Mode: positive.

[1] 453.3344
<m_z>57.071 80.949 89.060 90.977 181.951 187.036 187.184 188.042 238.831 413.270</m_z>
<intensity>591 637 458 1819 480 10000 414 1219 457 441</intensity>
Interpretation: Best ion formula, uncertain: C30H45O3+. This scan alone may not settle the call. Much of the strong signal is not assigned to this ion. Eluted at 403 s.

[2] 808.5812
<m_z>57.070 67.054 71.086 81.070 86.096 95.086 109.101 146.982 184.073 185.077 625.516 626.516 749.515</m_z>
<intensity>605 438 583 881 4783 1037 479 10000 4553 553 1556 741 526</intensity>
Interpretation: C44H84NNaO8P+; most likely C44H84NO8P as [M+Na]+. No structure assigned. Likely class: Glycerophospholipids. Confidence 0.73. Eluted at 404 s.
Assigned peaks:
  749.515 = C41H75NaO8P+ loss of C3H9N
  146.982 = C2H5NaO4P+
  109.101 = C8H13+
  95.086 = C7H11+
  86.096 = C5H12N+
  81.070 = C6H9+
  71.086 = C5H11+
  67.054 = C5H7+
  57.070 = C4H9+

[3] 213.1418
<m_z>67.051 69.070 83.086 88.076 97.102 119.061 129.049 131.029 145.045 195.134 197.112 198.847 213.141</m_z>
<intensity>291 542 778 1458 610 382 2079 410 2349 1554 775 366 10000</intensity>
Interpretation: Fragments with one fitting formula: 97.102 C7H13+, 83.086 C6H11+, 69.070 C5H9+. Eluted at 405 s.

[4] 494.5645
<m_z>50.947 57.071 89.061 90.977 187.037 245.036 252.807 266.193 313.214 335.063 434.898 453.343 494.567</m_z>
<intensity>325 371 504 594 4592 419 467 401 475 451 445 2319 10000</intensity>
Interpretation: Best ion formula, uncertain: C34H72N+. Eluted at 405 s.

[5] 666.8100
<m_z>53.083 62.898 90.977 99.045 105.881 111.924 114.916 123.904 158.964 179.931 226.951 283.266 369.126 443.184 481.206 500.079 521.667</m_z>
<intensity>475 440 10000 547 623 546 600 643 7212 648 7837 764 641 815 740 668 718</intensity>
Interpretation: Reads as inorganic or metal-containing ion. Confidence 0.80. Eluted at 408 s.

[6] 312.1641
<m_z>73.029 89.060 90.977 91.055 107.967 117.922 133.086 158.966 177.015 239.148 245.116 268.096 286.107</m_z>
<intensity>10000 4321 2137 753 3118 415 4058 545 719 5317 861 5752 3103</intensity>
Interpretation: Best ion formula, uncertain: C12H26NO8+. This scan alone may not settle the call. Confidence 0.76. Eluted at 410 s.
Assigned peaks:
  239.148 = C10H23O6+ loss of C2H3NO2
  133.086 = C6H13O3+
  91.055 = C7H7+
  89.060 = C4H9O2+
  73.029 = C3H5O2+
Possible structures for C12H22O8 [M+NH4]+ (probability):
  0.13 O=COCCOCCOCCOCCOCCOC=O (in silico)
  0.87 something else

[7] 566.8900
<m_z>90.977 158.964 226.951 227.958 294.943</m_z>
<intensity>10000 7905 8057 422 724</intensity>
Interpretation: Reads as inorganic or metal-containing ion. Confidence 0.80. Eluted at 411 s.

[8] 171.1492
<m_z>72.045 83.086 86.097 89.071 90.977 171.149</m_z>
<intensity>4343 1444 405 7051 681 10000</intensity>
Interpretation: C9H19N2O+; most likely C9H18N2O as [M+H]+. No structure assigned. Confidence 0.89. Eluted at 411 s.
Assigned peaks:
  171.149 = C9H19N2O+ precursor
  89.071 = C3H9N2O+ loss of C6H10
  86.097 = C5H12N+ loss of C4H7NO
  83.086 = C6H11+ loss of C3H8N2O
  72.045 = C3H6NO+ loss of C6H13N
Possible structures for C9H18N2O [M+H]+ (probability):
  0.27 3-Cyclohexyl-1,1-dimethylurea, CN(C)C(=O)NC1CCCCC1
  0.73 something else

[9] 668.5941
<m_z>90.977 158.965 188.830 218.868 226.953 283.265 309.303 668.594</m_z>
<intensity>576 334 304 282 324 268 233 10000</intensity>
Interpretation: The ion is C42H79NNaO3+. Another ion of the same compound would help confirm this. Eluted at 411 s.

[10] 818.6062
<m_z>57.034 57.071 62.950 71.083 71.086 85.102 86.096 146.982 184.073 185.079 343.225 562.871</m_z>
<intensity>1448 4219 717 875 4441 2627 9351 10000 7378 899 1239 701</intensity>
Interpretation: The ion is C48H85NO7P+. Likely class: Glycerophospholipids. This scan alone may not settle the call. Confidence 0.95. Eluted at 411 s.
Assigned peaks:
  184.073 = C5H15NO4P+
  86.096 = C5H12N+
  85.102 = C6H13+
  71.086 = C5H11+
  57.071 = C4H9+
  57.034 = C3H5O+

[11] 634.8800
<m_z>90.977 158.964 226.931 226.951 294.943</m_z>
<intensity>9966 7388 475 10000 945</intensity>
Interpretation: Reads as inorganic or metal-containing ion. Confidence 0.80. Eluted at 411 s.

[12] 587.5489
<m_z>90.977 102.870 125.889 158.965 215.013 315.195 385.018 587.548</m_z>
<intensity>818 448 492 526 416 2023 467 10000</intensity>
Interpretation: Reads as inorganic or metal-containing ion. Confidence 0.80. Eluted at 412 s.

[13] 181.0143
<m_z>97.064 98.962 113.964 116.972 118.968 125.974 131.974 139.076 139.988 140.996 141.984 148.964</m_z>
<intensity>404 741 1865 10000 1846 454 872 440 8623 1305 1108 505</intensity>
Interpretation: Reads as inorganic or metal-containing ion. Confidence 0.80. Eluted at 412 s.

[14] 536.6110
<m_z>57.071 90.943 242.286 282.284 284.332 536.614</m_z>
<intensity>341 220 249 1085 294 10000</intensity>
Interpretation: Best ion formula, uncertain: C37H78N+. Eluted at 413 s.

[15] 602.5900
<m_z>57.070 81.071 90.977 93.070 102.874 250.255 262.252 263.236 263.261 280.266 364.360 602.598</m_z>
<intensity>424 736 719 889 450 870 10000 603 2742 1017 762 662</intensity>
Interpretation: Tentatively the lipid Cer 40:2;O2 (C40H77NO3, [M+H-H2O]+). Confidence 0.61. Eluted at 414 s.
Assigned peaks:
  364.360 = C24H46NO+
  263.236 = C18H31O+
  262.252 = C18H32N+
  93.070 = C7H9+
  81.071 = C6H9+
  57.070 = C4H9+

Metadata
Organism or sample type: Homo sapiens
Instrument: Q Exactive
Preparation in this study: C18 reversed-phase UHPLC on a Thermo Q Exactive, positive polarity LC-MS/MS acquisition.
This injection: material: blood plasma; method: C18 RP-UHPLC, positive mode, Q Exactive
Dataset: ONR HumanStudy
